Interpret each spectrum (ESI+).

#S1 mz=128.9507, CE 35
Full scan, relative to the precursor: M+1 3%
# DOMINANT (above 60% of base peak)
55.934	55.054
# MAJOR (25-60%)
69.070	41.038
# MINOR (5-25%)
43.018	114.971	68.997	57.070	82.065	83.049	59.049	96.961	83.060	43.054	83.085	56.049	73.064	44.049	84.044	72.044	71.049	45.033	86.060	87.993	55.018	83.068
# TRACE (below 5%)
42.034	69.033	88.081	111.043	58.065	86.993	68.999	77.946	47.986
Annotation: Tentative composition C2H3Cl2O2+. The call may need more than this one scan. Some main peaks are unassigned, so the spectrum may be mixed. RT = 1.8 min

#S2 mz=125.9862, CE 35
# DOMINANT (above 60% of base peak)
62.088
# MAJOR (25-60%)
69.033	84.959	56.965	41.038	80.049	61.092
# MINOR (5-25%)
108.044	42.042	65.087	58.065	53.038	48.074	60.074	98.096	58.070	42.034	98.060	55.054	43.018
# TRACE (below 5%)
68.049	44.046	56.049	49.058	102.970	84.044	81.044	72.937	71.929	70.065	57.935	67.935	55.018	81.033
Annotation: No annotation. The spectrum may be mixed. RT = 1.9 min

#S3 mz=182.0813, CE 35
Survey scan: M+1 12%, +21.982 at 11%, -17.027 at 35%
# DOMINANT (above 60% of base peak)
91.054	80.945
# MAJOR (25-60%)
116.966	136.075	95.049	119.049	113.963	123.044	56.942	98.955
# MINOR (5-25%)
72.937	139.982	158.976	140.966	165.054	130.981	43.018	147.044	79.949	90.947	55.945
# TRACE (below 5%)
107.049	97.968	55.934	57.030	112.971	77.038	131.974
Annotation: Likely Tyrosine, NC(Cc1ccc(O)cc1)C(=O)O (C9H11NO3, [M+H]+). Some main peaks are unassigned, so the spectrum may be mixed. RT = 1.8 min

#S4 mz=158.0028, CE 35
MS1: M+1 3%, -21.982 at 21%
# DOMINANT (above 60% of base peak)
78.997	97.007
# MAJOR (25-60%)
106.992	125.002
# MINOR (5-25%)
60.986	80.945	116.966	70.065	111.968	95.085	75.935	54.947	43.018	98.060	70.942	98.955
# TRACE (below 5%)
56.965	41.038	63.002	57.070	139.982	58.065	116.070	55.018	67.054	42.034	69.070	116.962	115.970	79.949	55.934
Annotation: Small ions: 43.018 C2H3O+. RT = 1.8 min

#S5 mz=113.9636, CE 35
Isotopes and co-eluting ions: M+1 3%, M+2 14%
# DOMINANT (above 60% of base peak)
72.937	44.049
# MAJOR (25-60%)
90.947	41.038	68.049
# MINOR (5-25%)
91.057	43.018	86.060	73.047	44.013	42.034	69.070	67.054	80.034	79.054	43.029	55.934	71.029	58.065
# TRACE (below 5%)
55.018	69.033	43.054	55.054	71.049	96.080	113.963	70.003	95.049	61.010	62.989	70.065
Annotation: No confident match or formula. RT = 1.8 min

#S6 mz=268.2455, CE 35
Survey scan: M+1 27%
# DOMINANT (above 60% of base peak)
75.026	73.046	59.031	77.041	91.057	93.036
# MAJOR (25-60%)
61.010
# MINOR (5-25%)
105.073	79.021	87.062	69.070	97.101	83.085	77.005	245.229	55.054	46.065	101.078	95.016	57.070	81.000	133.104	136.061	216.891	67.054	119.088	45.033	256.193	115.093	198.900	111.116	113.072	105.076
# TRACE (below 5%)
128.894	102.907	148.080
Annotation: Small ions: 67.054 C5H7+, 57.070 C4H9+, 55.054 C4H7+, 46.065 C2H8N+, 45.033 C2H5O+. RT = 1.9 min

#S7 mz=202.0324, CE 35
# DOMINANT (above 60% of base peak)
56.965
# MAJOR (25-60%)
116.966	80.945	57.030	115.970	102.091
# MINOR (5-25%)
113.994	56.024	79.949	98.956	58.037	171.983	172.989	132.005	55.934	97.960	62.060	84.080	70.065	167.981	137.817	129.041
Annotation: Small ions: 62.060 C2H8NO+. The spectrum may be mixed. RT = 1.8 min

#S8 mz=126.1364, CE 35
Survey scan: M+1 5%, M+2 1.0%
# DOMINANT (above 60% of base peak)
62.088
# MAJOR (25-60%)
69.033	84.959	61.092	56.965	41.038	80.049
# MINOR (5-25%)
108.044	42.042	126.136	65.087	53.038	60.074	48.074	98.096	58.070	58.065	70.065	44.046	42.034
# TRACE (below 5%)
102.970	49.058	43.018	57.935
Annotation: No annotation. RT = 1.8 min

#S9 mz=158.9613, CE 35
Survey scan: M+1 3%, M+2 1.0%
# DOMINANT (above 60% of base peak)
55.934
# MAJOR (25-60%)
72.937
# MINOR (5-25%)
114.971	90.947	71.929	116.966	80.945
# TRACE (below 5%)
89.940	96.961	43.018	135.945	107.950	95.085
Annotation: Likely inorganic or metal-containing ion. Confidence 0.80. RT = 1.9 min

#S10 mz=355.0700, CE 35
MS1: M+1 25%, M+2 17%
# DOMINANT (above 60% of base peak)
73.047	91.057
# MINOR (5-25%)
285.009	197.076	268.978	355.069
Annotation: Likely siloxane background ion. Confidence 0.95. RT = 1.8 min

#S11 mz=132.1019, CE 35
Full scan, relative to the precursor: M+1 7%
# DOMINANT (above 60% of base peak)
86.096 [C5H12N+ (loss of CH2O2)]
# MINOR (5-25%)
69.070 [C5H9+ (loss of CH5NO2)]	44.049 [C2H6N+ (loss of C4H8O2)]	41.038 [C3H5+ (loss of C3H9NO2)]
# TRACE (below 5%)
57.057
Annotation: Tentatively Leucine, CC(C)CC(N)C(=O)O or a related isomer (C6H13NO2, [M+H]+). Likely class: Carboxylic acids and derivatives. Confidence 0.56. RT = 1.9 min.
Structure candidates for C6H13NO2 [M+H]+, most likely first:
- Leucine, CC(C)CC(N)C(=O)O 0.56
- not listed 0.44

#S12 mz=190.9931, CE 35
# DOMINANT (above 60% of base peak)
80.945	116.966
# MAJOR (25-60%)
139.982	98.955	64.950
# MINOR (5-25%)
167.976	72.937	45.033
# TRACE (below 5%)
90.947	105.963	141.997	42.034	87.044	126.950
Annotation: Likely inorganic or metal-containing ion. Confidence 0.80. RT = 1.9 min

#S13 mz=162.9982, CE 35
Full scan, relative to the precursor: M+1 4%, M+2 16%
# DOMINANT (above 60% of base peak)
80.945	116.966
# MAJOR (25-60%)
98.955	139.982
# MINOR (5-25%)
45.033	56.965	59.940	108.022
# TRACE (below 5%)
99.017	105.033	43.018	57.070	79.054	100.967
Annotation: Likely inorganic or metal-containing ion. Confidence 0.80. RT = 1.8 min

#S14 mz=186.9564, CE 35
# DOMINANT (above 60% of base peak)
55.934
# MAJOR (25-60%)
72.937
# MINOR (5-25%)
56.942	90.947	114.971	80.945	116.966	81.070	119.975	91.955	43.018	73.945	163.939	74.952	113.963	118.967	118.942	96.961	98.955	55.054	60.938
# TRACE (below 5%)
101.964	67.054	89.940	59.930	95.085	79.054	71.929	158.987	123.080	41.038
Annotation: Likely inorganic or metal-containing ion. Confidence 0.80. RT = 1.9 min

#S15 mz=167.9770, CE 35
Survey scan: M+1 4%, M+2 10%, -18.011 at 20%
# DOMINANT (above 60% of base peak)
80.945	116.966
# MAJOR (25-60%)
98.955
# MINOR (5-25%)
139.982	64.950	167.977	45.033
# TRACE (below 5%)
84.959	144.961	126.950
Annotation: Likely inorganic or metal-containing ion. Confidence 0.80. RT = 1.8 min

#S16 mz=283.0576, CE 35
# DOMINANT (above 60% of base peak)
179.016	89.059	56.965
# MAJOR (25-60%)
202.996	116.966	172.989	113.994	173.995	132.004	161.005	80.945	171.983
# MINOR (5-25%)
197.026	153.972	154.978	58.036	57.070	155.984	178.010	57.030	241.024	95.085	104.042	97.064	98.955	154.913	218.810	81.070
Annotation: Small ions: 95.085 C7H11+, 89.059 C4H9O2+, 81.070 C6H9+, 57.070 C4H9+. The spectrum may be mixed. RT = 1.9 min

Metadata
Sample origin: Homo sapiens
Mass spectrometer: Thermo Orbitrap Fusion Lumos Tribrid
Run details: material: bone marrow serum; time: day 28 after CAR T infusion; method: reversed-phase positive; clinical group: leukemia, long-term responder to CD19 CAR T therapy; treatment: CD19 CAR T cell therapy; outcome: Long-term responders
Study: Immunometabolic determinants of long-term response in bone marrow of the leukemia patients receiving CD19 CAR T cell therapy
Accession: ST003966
